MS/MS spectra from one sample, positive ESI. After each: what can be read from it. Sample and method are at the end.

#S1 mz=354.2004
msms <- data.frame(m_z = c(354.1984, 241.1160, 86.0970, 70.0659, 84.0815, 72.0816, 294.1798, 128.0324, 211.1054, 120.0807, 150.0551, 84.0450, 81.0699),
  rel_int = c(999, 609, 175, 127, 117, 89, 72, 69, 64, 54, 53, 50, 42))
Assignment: Losses from the precursor: C2H4O2 to 294.1798. Low-mass fragments fit 120.0807 C8H10N+, 86.0970 C5H12N+, 84.0815 C5H10N+, 84.0450 C4H6NO+, 81.0699 C6H9+. Observed at 163 s.

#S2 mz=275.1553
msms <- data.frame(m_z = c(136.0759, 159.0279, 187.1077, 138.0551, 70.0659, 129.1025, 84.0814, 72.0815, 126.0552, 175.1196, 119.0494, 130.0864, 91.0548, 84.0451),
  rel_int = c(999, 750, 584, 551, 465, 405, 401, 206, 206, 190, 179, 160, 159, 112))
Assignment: Low-mass fragments fit 130.0864 C6H12NO2+, 129.1025 C6H13N2O+, 126.0552 C6H8NO2+, 91.0548 C7H7+, 84.0814 C5H10N+, 84.0451 C4H6NO+, 72.0815 C4H10N+. Observed at 25 s.

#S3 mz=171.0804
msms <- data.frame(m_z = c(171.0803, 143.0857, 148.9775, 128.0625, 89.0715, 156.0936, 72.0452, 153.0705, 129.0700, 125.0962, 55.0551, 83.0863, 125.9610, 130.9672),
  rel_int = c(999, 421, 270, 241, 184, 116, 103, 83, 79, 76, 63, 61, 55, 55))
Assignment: The ion is C12H11O+. Observed at 203 s.

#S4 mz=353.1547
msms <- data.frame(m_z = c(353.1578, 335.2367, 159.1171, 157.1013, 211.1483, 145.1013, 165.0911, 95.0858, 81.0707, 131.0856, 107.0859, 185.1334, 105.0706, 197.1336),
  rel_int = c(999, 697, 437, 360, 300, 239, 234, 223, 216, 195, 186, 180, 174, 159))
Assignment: Low-mass fragments fit 159.1171 C12H15+, 157.1013 C12H13+, 145.1013 C11H13+, 131.0856 C10H11+, 107.0859 C8H11+, 105.0706 C8H9+, 95.0858 C7H11+. Observed at 294 s.

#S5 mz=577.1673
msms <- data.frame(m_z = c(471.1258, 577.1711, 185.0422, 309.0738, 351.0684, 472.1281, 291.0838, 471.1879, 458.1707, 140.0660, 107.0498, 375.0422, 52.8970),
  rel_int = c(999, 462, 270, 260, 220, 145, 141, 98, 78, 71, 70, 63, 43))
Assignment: Best ion formula, uncertain: C29H30NaO11+. (p = 0.55). Observed at 268 s.
Fragment ions: 107.0498 = C7H7O+; 185.0422 = C6H10NaO5+; 291.0838 = C13H16NaO6+; 309.0738 = C16H14NaO5+; 351.0684 = C14H16NaO9+; 471.1258 = C22H24NaO10+ (C7H6O lost); 577.1711 = C29H30NaO11+ (precursor)

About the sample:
Source: Rattus norvegicus
Mass spectrometer: Q Exactive
Run details: latitude and longitude as deposited: 42.06 N, 87.67 W; material: feces; time: time point 2; extract: methanol-water methanol-water (1:1); method: C18 reverse phase, positive mode, Q Exactive; treatment: control diet; strain: Sprague Dawley
Study: ONR Primary - Stool and Plasma
MassIVE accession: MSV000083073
